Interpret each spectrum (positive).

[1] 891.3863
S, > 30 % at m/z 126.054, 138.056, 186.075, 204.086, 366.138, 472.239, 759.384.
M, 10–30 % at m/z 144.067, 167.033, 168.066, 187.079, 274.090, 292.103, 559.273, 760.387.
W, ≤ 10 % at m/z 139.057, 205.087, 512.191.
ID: Fragments with one fitting formula: 168.066 C8H10NO3+, 138.056 C7H8NO2+. RT = 1.7 min

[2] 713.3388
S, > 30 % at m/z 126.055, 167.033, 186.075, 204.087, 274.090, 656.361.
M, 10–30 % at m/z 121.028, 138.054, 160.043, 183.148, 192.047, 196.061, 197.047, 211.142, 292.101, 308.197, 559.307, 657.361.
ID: Fragments with one fitting formula: 126.055 C6H8NO2+. RT = 1.8 min

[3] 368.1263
S, > 30 % at m/z 110.071 [C5H8N3+], 190.123 [C12H16NO+], 206.116 [C12H16NO2+].
M, 10–30 % at m/z 106.064 [C7H8N+], 114.036 [C5H8NS+], 147.093, 148.076 [C9H10NO+], 174.057 [C7H12NO2S+], 175.088, 191.124, 235.118.
W, ≤ 10 % at m/z 118.065 [C8H8N+], 160.040, 164.110, 174.089, 188.104, 189.068, 196.060 [C9H10NO4+].
ID: Best ion formula, uncertain: C16H22N3O5S+. RT = 1.7 min.
Candidates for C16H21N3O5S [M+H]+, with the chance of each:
  CC1(C)SC(C(NC(=O)C(N)c2ccccc2)C(=O)O)NC1C(=O)O: 0.39
  CC1(C)SC(C(NC(=O)C(N)c2ccccc2)C2OO2)NC1C(=O)O: 0.03
  CC(C)(S)C(N=CC(NC(=O)C(N)c1ccccc1)C(=O)O)C(=O)O (in silico): 0.03
  none of these: 0.55

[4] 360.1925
S, > 30 % at m/z 116.070 [C5H10NO2+], 120.081 [C8H10N+], 149.097, 213.123 [C10H17N2O3+].
M, 10–30 % at m/z 86.095, 103.054 [C8H7+], 121.084, 130.089, 135.081 [C9H11O+], 136.078, 147.077 [C5H11N2O3+], 147.110, 158.101, 167.084 [C13H11+], 217.135, 218.133, 263.134, 273.120.
ID: Likely formula C19H25N3O4 ([M+H]+, ion C19H26N3O4+). A better scan would help confirm this. RT = 1.9 min.
Candidates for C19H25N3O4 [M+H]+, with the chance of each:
  Phe-Pro-Pro, NC(Cc1ccccc1)C(=O)N1CCCC1C(=O)N1CCCC1C(=O)O: 0.17
  Pro-Phe-Pro, O=C(NC(Cc1ccccc1)C(=O)N1CCCC1C(=O)O)C1CCCN1: 0.15
  none of these: 0.68

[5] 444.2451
S, > 30 % at m/z 147.077, 244.129 [C10H18N3O4+].
M, 10–30 % at m/z 86.098, 116.070 [C5H10NO2+], 130.051, 151.086 [C8H11N2O+], 173.128 [C8H17N2O2+], 188.072, 195.080 [C14H11O+], 199.138, 209.094 [C13H11N3+•], 227.101, 230.111.
W, ≤ 10 % at m/z 84.046, 85.027, 121.026, 213.072 [C5H13N2O7+], 229.116.
ID: Best ion formula, uncertain: C19H34N5O7+. RT = 1.4 min

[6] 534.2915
S, > 30 % at m/z 213.124 [C10H17N2O3+].
M, 10–30 % at m/z 116.070 [C5H10NO2+], 126.021, 181.097 [C9H13N2O2+], 214.127.
W, ≤ 10 % at m/z 86.097 [C5H12N+], 106.065 [C7H8N+], 163.085, 183.149 [C10H19N2O+], 191.082, 201.127 [C14H17O+], 208.061 [C11H6N5+], 209.091, 211.145 [C11H19N2O2+], 284.164 [C18H22NO2+], 335.237, 353.250, 478.265 [C23H36N5O6+ (C3H4O lost)].
ID: Likely formula C26H39N5O7 ([M+H]+, ion C26H40N5O7+). RT = 1.9 min.
Candidates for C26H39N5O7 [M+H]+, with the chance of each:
  CC(C)CC(NC(=O)C1CCCN1C(=O)C1CCC(=O)N1)C(=O)N1CCCC1C(=O)N1CCCC1C(=O)O (in silico): 0.11
  CCC(C)C(NC(=O)C1CCCN1C(=O)C1CCC(=O)N1)C(=O)N1CCCC1C(=O)N1CCCC1C(=O)O (in silico): 0.05
  none of these: 0.84

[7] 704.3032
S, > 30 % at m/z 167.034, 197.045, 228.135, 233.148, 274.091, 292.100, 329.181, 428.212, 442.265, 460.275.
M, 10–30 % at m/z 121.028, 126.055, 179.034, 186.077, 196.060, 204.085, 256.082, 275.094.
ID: Fragments with one fitting formula: 126.055 C6H8NO2+. RT = 1.8 min

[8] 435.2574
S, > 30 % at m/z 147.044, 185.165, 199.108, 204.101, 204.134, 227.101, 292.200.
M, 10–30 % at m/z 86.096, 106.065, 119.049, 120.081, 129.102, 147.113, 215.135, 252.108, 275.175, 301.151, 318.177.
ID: Fragments with one fitting formula: 129.102 C6H13N2O+, 120.081 C8H10N+, 106.065 C7H8N+, 86.096 C5H12N+. Possible markers: 120.081 (phenylalanine immonium), 86.096 (leucine or isoleucine immonium). RT = 1.9 min

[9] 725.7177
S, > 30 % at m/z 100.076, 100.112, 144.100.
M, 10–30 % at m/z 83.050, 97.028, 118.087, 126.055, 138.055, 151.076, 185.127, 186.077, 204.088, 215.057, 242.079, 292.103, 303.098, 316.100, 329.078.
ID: Fragments with one fitting formula: 138.055 C7H8NO2+, 126.055 C6H8NO2+, 118.087 C5H12NO2+, 100.112 C6H14N+, 100.076 C5H10NO+. RT = 1.7 min

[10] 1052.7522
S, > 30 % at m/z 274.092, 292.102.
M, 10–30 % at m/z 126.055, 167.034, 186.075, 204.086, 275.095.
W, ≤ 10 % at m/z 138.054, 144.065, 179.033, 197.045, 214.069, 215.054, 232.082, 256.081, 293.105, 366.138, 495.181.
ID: Fragments with one fitting formula: 144.065 C6H10NO3+, 126.055 C6H8NO2+. RT = 1.7 min

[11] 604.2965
S, > 30 % at m/z 136.076 [C8H10NO+], 169.134 [C9H17N2O+], 197.128 [C10H17N2O2+], 227.102 [C10H15N2O4+], 233.128 [C13H17N2O2+], 261.123 [C14H17N2O3+], 326.169 [C15H24N3O5+], 360.190 [C19H26N3O4+], 489.233 [C24H33N4O7+], 604.296 [precursor].
M, 10–30 % at m/z 116.071 [C5H10NO2+], 228.105, 229.116 [C8H15N5O3+•], 245.111, 262.126, 441.233 [C20H33N4O7+], 461.239 [C23H33N4O6+], 490.237.
ID: [M+H]+ of C29H41N5O9; probably beta-casochemotide-1, CC(C)C(NC(=O)C1CCCN1C(=O)C(N)Cc1ccc(O)cc1)C(=O)NC(CCC(=O)O)C(=O)N1CCCC1C(=O)O or a near isomer. Likely class: Polypeptides. RT = 1.8 min.
Candidates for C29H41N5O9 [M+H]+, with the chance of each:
  beta-casochemotide-1, CC(C)C(NC(=O)C1CCCN1C(=O)C(N)Cc1ccc(O)cc1)C(=O)NC(CCC(=O)O)C(=O)N1CCCC1C(=O)O: 0.74
  none of these: 0.26

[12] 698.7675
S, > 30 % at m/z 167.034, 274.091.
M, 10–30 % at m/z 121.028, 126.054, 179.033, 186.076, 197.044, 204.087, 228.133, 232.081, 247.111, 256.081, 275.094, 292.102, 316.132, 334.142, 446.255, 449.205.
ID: Unassigned. RT = 1.7 min

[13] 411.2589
S, > 30 % at m/z 213.123 [C10H17N2O3+].
M, 10–30 % at m/z 116.070 [C5H10NO2+], 171.147, 203.102 [C8H15N2O4+], 214.128.
W, ≤ 10 % at m/z 126.052, 186.077, 231.098 [C9H15N2O5+], 244.130.
ID: [M+H]+ of C20H34N4O5; a weak lead is CC(C)C(N)C(=O)NC(C(=O)N1CCCC1C(=O)N1CCCC1C(=O)O)C(C)C or something close to it. Likely class: Polypeptides. RT = 1.6 min.
Candidates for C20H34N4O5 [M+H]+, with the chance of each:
  CC(C)C(N)C(=O)NC(C(=O)N1CCCC1C(=O)N1CCCC1C(=O)O)C(C)C: 0.68
  none of these: 0.32

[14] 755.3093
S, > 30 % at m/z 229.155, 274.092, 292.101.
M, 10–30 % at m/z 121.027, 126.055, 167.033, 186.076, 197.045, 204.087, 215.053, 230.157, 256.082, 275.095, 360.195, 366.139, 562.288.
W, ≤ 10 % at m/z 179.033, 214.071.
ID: Fragments with one fitting formula: 126.055 C6H8NO2+. RT = 1.8 min

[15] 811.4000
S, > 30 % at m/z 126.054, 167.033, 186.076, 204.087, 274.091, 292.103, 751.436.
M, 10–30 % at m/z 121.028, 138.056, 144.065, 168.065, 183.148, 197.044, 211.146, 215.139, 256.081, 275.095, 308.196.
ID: Fragments with one fitting formula: 144.065 C6H10NO3+, 138.056 C7H8NO2+. RT = 1.9 min

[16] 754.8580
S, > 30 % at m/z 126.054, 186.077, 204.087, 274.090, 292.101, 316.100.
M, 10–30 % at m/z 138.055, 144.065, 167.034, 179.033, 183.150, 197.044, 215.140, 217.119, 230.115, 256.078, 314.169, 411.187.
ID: Fragments with one fitting formula: 144.065 C6H10NO3+, 138.055 C7H8NO2+. RT = 1.8 min

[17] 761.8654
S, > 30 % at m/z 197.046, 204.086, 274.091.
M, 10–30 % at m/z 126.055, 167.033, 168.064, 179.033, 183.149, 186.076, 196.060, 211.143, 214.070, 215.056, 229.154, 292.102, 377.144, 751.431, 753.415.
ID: Fragments with one fitting formula: 126.055 C6H8NO2+. RT = 1.8 min

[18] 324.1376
S, > 30 % at m/z 106.065 [C7H8N+ (*C(N)c1ccccc1)], 114.037 [C5H8NS+], 128.053 [C6H10NS+], 132.080 [C9H10N+], 147.091 [C9H11N2+], 160.043 [C6H10NO2S+ (*C1NC(C(=O)O)C(C)(C)S1)], 174.058 [C7H12NO2S+ (*CC1NC(C(=O)O)C(C)(C)S1)], 175.086 [C10H11N2O+], 189.069 [C7H13N2O2S+ (*NCC1NC(C(=O)O)C(C)(C)S1)], 216.084 [C13H14NS+].
M, 10–30 % at m/z 87.026 [C4H7S+], 91.054 [C7H7+ benzyl/tropylium], 100.040 [C4H6NO2+], 130.065 [C9H8N+], 134.060 [C8H8NO+ (*C(=O)C(N)c1ccccc1)], 162.037 [C9H8NS+], 262.087, 307.109 [C15H19N2O3S+ (NH3 lost)].
ID: Likely CC1(C)SC(CNC(=O)C(N)c2ccccc2)NC1C(=O)O (C15H21N3O3S, [M+H]+). RT = 1.7 min.
Candidates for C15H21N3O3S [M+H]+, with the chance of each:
  CC1(C)SC(CNC(=O)C(N)c2ccccc2)NC1C(=O)O: 0.77
  none of these: 0.23

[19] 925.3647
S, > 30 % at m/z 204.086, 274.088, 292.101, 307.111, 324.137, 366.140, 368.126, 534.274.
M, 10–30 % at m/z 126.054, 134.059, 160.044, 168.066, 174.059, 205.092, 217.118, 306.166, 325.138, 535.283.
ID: Fragments with one fitting formula: 168.066 C8H10NO3+. RT = 1.6 min

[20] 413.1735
S, > 30 % at m/z 162.091 [C10H12NO+], 174.092 [C11H12NO+], 202.123 [C13H16NO+], 204.138 [C13H18NO+], 232.133 [C14H18NO2+], 250.143 [C14H20NO3+].
M, 10–30 % at m/z 134.060 [C8H8NO+], 188.107 [C12H14NO+], 189.113 [C12H15NO+•], 190.123 [C12H16NO+], 201.115 [C13H15NO+•], 204.102 [C12H14NO2+], 233.135, 251.146.
W, ≤ 10 % at m/z 176.106 [C11H14NO+], 184.075 [C12H10NO+], 203.126, 220.132 [C13H18NO2+].
ID: Best ion formula, uncertain: C19H29N2O6S+. A better scan would help confirm this. RT = 1.9 min

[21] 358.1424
S, > 30 % at m/z 120.080 [C8H10N+], 213.123 [C10H17N2O3+], 229.155 [C11H21N2O3+].
M, 10–30 % at m/z 104.052 [C4H10NS+], 116.070 [C5H10NO2+], 159.093, 167.080 [C8H11N2O2+], 214.124, 230.158, 263.135.
W, ≤ 10 % at m/z 84.046, 139.088, 153.102 [C8H13N2O+], 168.084, 183.150, 184.114 [C10H18NS+], 201.108, 208.111 [C7H18N3O2S+].
ID: Best ion formula, uncertain: C15H24N3O5S+. A better scan would help confirm this. RT = 1.9 min.
Candidates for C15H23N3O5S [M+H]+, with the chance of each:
  CSCCC(NC(=O)C1CCC(=O)N1)C(=O)N1CCCC1C(=O)O (in silico): 0.08
  Mullinamide B, CSCCC1NC(=O)C2CCCN2C(=O)C(CCC(=O)O)NC1=O: 0.04
  none of these: 0.88

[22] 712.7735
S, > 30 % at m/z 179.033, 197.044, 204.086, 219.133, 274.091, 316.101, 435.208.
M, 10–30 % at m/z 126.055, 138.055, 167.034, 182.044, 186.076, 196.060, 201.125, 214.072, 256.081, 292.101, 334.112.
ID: Fragments with one fitting formula: 138.055 C7H8NO2+. RT = 1.6 min

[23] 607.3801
S, > 30 % at m/z 169.133 [C9H17N2O+], 197.128 [C10H17N2O2+], 213.123 [C10H17N2O3+], 296.197 [C15H26N3O3+].
M, 10–30 % at m/z 198.130, 214.124, 297.199, 395.264 [C20H35N4O4+].
W, ≤ 10 % at m/z 116.069, 170.135, 298.205, 312.191 [C15H26N3O4+], 367.267, 393.248 [C20H33N4O4+], 396.264 [C24H34N3O2+], 492.314.
ID: [M+H]+ of C30H50N6O7; a weak lead is CC(C)C(NC(=O)C1CCCN1)C(=O)NC(C(=O)NC(C(=O)N1CCCC1C(=O)N1CCCC1C(=O)O)C(C)C)C(C)C or something close to it. RT = 1.9 min.
Candidates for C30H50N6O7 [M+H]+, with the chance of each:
  CC(C)C(NC(=O)C1CCCN1)C(=O)NC(C(=O)NC(C(=O)N1CCCC1C(=O)N1CCCC1C(=O)O)C(C)C)C(C)C: 0.63
  CC(C)C(N)C(=O)N1CCCC1C(=O)NC(C(=O)NC(C(=O)N1CCCC1C(=O)N1CCCC1C(=O)O)C(C)C)C(C)C (in silico): 0.04
  none of these: 0.33

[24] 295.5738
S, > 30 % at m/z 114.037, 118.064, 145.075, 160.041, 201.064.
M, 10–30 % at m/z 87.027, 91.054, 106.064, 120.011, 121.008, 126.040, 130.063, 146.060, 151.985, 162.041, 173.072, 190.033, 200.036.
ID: Fragments with one fitting formula: 91.054 C7H7+. Possible markers: 91.054 (benzyl or tropylium). RT = 1.7 min

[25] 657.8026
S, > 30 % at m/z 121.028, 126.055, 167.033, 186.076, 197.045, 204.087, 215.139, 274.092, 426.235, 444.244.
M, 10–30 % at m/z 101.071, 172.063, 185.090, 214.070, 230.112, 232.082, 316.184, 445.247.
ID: Fragments with one fitting formula: 126.055 C6H8NO2+, 101.071 C4H9N2O+. RT = 1.6 min

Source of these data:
Organism: Mus musculus
Mass spectrometer: impact
Study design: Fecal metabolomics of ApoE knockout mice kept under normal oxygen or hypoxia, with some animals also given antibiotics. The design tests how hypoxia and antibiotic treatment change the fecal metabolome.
Genotype: ApoE knockout
Material: feces
Title: ApoE-Knockout Mice Hypoxia Antibiotics
Keywords: Fecal, Mouse, Hypoxia
Accession: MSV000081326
